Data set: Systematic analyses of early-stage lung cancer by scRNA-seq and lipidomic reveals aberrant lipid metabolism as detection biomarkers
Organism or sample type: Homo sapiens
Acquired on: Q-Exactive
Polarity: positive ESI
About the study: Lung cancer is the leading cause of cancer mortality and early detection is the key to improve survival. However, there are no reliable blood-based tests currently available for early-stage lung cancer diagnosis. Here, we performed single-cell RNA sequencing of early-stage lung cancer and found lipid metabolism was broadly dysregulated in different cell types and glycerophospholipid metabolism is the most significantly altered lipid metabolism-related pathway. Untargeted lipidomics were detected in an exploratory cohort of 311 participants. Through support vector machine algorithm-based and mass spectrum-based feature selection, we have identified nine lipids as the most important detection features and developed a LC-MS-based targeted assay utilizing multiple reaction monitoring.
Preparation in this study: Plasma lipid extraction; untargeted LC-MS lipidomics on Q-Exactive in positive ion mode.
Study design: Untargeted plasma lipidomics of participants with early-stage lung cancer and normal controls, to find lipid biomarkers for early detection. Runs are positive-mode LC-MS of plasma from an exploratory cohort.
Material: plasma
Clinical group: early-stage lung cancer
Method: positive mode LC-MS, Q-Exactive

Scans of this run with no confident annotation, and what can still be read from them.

{"Title": "F1", "ParentMz": 348.2026, "Charge": "1+", "RtS": 112, "x": [59.061, 67.055, 69.071, 85.029, 88.113, 95.086, 97.066, 99.045, 101.060, 102.055, 109.102, 111.081, 113.060, 128.071, 188.092, 241.097, 255.114, 256.116, 283.108, 284.113, 306.161, 315.135, 316.136, 348.201], "I": [48, 4, 2, 3, 100, 2, 12, 11, 6, 5, 2, 5, 25, 6, 15, 7, 9, 2, 10, 3, 3, 6, 2, 3], "ion": ["", "C5H7+", "", "", "", "", "C6H9O+", "C5H7O2+", "C5H9O2+", "", "", "C7H11O+", "C6H9O2+", "", "C8H14NO4+", "", "", "", "", "", "", "", "", "precursor"]}
Annotation: Ion formula probably C16H30NO7+. A better scan would help confirm this. Confidence 0.78.

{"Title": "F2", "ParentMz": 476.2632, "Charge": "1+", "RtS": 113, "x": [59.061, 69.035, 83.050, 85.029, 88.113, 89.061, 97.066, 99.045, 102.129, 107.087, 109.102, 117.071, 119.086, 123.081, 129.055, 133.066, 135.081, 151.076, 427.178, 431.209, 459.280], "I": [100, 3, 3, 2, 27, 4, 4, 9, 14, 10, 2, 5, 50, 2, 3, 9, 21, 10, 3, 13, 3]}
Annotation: Losses from the precursor: C2H7N to 431.209. Small ions: 119.086 C9H11+, 107.087 C8H11+, 102.129 C6H16N+, 88.113 C5H14N+, 59.061 C2H7N2+. No confident formula. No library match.

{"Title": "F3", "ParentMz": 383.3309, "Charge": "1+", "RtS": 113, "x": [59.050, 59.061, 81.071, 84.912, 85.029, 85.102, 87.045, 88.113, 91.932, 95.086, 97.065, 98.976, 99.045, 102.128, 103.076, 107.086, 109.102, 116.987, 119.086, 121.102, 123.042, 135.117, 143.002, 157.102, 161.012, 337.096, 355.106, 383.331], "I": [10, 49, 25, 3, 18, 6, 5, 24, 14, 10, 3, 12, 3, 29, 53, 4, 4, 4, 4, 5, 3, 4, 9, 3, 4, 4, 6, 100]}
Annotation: Ion formula probably C27H43O+. This spectrum alone may not be enough to confirm it.

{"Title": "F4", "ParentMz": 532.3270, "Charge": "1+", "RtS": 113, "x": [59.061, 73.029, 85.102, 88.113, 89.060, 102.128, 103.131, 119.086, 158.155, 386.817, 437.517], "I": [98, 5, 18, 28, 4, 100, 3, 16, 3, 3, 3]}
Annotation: Small ions: 119.086 C9H11+, 102.128 C6H16N+, 88.113 C5H14N+, 85.102 C6H13+, 59.061 C2H7N2+. No confident formula. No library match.

{"Title": "F5", "ParentMz": 194.1544, "Charge": "1+", "RtS": 113, "x": [58.066, 67.055, 74.932, 79.055, 81.071, 89.060, 91.055, 93.070, 95.086, 105.070, 107.050, 107.086, 109.065, 111.081, 119.086, 121.101, 131.086, 133.101, 135.044, 135.081, 135.117, 136.048, 137.096, 149.133, 159.117, 177.127, 194.154], "I": [6, 2, 1, 1, 2, 2, 3, 2, 1, 1, 2, 24, 1, 1, 2, 2, 1, 2, 26, 16, 5, 2, 2, 2, 5, 3, 100], "ion": ["C3H8N+", "C5H7+", "", "", "C6H9+", "", "C7H7+", "C7H9+", "", "C8H9+ (loss of C4H11NO)", "C7H7O+ (loss of C5H13N)", "C8H11+ (loss of C4H9NO)", "C7H9O+ (loss of C5H11N)", "", "C9H11+ (loss of C3H9NO)", "C9H13+ (loss of C3H7NO)", "", "C10H13+ (loss of C2H7NO)", "", "C9H11O+ (loss of C3H9N)", "C10H15+ (loss of C2H5NO)", "", "C9H13O+ (loss of C3H7N)", "C11H17+ (loss of CH3NO)", "C12H15+ (loss of H2O + NH3)", "", "precursor"]}
Annotation: Ion formula C12H20NO+; adduct and structure open. Confidence 0.99.

{"Title": "F6", "ParentMz": 337.1050, "Charge": "1+", "RtS": 114, "x": [55.055, 57.071, 59.050, 59.061, 67.055, 71.050, 81.071, 85.065, 87.045, 91.929, 91.934, 95.086, 97.065, 99.045, 100.076, 102.128, 103.076, 109.065, 113.060, 117.010, 157.086, 160.122, 188.144, 230.882, 285.774, 304.771, 337.105], "I": [3, 2, 4, 27, 3, 2, 3, 2, 3, 5, 6, 3, 10, 4, 3, 3, 19, 4, 3, 3, 4, 3, 5, 4, 3, 3, 100], "ion": ["C4H7+", "C4H9+", "C3H7O+", "", "C5H7+", "C4H7O+", "C6H9+", "C5H9O+", "C4H7O2+", "", "", "C7H11+", "C6H9O+", "C5H7O2+", "", "", "C5H11O2+", "C7H9O+", "C6H9O2+", "C6H6K+", "C8H13O3+", "", "", "", "", "", "precursor"]}
Annotation: C15H22KO6+; most likely C15H22O6 as [M+K]+. No structure assigned. Another ion of the same compound would help confirm this. Confidence 0.74.

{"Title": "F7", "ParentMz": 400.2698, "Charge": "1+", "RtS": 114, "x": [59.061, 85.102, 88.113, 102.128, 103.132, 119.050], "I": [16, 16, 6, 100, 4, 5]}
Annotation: Small ions: 102.128 C6H16N+, 88.113 C5H14N+, 85.102 C6H13+, 59.061 C2H7N2+. Tentative formulas, best first: C22H34N5O2+ (score 0.34, explains 93%). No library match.

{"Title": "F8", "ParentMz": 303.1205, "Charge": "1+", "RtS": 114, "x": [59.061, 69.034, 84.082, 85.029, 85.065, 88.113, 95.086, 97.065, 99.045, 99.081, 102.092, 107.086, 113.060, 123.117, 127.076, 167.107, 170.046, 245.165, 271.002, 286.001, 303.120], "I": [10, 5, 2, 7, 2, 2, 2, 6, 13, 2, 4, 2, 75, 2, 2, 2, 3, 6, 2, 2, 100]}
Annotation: Small ions: 85.029 C4H5O2+, 59.061 C2H7N2+. No confident formula. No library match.

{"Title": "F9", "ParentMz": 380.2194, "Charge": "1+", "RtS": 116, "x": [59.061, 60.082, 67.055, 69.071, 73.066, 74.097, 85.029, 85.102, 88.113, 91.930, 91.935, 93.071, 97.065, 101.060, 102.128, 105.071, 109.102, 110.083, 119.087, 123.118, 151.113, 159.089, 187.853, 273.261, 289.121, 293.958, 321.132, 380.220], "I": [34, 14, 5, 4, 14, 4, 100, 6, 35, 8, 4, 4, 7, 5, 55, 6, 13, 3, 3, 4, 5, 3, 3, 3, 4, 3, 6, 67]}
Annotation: Small ions: 109.102 C8H13+, 105.071 C8H9+, 102.128 C6H16N+, 88.113 C5H14N+, 85.102 C6H13+, 85.029 C4H5O2+, 60.082 C3H10N+, 59.061 C2H7N2+. Commonly read as 85.029 (the acylcarnitine marker), though other structures fit. No confident formula. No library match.

{"Title": "F10", "ParentMz": 451.1644, "Charge": "1+", "RtS": 117, "x": [57.071, 59.061, 71.050, 83.050, 88.113, 91.931, 101.060, 113.060, 117.010, 135.021, 147.021, 165.031, 175.016, 181.026, 227.047, 231.078, 275.068, 313.120, 321.030, 331.130, 332.133, 339.039, 377.091, 387.192, 395.103, 396.103, 433.154, 451.165], "I": [7, 18, 5, 29, 16, 2, 4, 8, 17, 5, 9, 28, 45, 7, 7, 9, 11, 5, 7, 61, 4, 6, 22, 18, 41, 2, 15, 100], "ion": ["C4H9+", "", "C4H7O+", "C5H7O+", "", "", "C5H9O2+", "C6H9O2+", "", "C4H8O3P+", "C5H8O3P+", "C5H10O4P+", "C6H8O4P+", "C5H10O5P+", "C10H12O4P+", "C10H16O4P+", "", "C15H22O5P+", "C11H15O7P2+", "", "", "C11H17O8P2+", "C15H23O7P2+ (loss of C4H10O)", "", "C15H25O8P2+ (loss of C4H8)", "", "C19H31O7P2+ (loss of H2O)", "precursor"]}
Annotation: Ion formula probably C19H33O8P2+. Confidence 0.61.

{"Title": "F11", "ParentMz": 334.2949, "Charge": "1+", "RtS": 117, "x": [57.071, 59.061, 70.066, 74.097, 86.097, 88.077, 91.930, 97.066, 98.976, 102.092, 113.060, 132.102, 146.118, 184.206, 228.232, 229.236, 268.941, 272.229, 272.258, 273.261, 316.286, 334.295], "I": [2, 1, 9, 4, 1, 6, 3, 1, 1, 4, 1, 6, 7, 1, 18, 1, 1, 1, 39, 4, 1, 100], "ion": ["C4H9+", "", "C4H8N+", "C4H12N+", "", "C4H10NO+", "", "", "", "C5H12NO+", "", "C6H14NO2+", "C7H16NO2+", "", "C14H30NO+", "", "", "", "C16H34NO2+ (loss of C2H6O2)", "", "", "precursor"]}
Annotation: [M+H]+ of C18H39NO4; a weak lead is 2-[2-[decyl-[2-(2-hydroxyethoxy)ethyl]amino]ethoxy]ethanol, CCCCCCCCCCN(CCOCCO)CCOCCO or something close to it. Class: Organonitrogen compounds. Confidence 0.63.
Candidates for C18H39NO4 [M+H]+, with the chance of each: 2-[2-[decyl-[2-(2-hydroxyethoxy)ethyl]amino]ethoxy]ethanol, CCCCCCCCCCN(CCOCCO)CCOCCO, p=63%; none of these, p=37%

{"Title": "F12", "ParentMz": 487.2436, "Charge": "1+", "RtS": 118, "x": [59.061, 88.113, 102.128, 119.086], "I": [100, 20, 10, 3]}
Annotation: Ion formula probably C26H40KO6+. Another ion of the same compound would help confirm this. Some main peaks are unassigned, so the spectrum may be mixed.

{"Title": "F13", "ParentMz": 290.2686, "Charge": "1+", "RtS": 118, "x": [57.071, 70.066, 71.086, 85.065, 88.076, 96.081, 102.092, 126.128, 140.107, 141.110, 142.086, 170.096, 184.206, 228.232, 229.236, 230.118, 272.258, 290.269], "I": [2, 7, 1, 1, 15, 1, 9, 2, 4, 1, 1, 1, 1, 44, 4, 2, 3, 100], "ion": ["C4H9+", "C4H8N+", "", "", "C4H10NO+", "", "C5H12NO+", "C8H16N+", "C8H14NO+", "", "", "", "", "C14H30NO+ (loss of C2H6O2)", "", "", "C16H34NO2+ (loss of H2O)", "precursor"]}
Annotation: [M+H]+ of C16H35NO3; a weak lead is 2-[decyl-[2-(2-hydroxyethoxy)ethyl]amino]ethanol, CCCCCCCCCCN(CCO)CCOCCO or something close to it. Class: Organonitrogen compounds. Confidence 0.68.
Candidates for C16H35NO3 [M+H]+, with the chance of each: 2-[decyl-[2-(2-hydroxyethoxy)ethyl]amino]ethanol, CCCCCCCCCCN(CCO)CCOCCO, p=68%; none of these, p=32%

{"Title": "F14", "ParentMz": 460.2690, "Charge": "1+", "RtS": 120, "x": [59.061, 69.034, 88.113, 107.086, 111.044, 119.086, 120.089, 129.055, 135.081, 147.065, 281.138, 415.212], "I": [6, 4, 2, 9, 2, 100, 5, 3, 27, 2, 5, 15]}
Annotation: Losses from the precursor: C2H7N to 415.212. Small ions: 119.086 C9H11+, 107.086 C8H11+, 59.061 C2H7N2+. No confident formula. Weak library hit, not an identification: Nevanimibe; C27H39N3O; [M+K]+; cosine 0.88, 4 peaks.

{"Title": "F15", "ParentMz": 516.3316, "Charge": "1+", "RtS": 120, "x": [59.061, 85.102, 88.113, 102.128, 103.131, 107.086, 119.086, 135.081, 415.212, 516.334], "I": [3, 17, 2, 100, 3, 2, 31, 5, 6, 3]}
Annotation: Tentative formulas, best first: C30H46NO6+ (score 0.66, explains 88%). Under C30H46NO6+: peaks explained: 415.212 C24H31O6+, 135.081 C9H11O+, 119.086 C9H11+, 102.128 C6H16N+, 85.102 C6H13+. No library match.
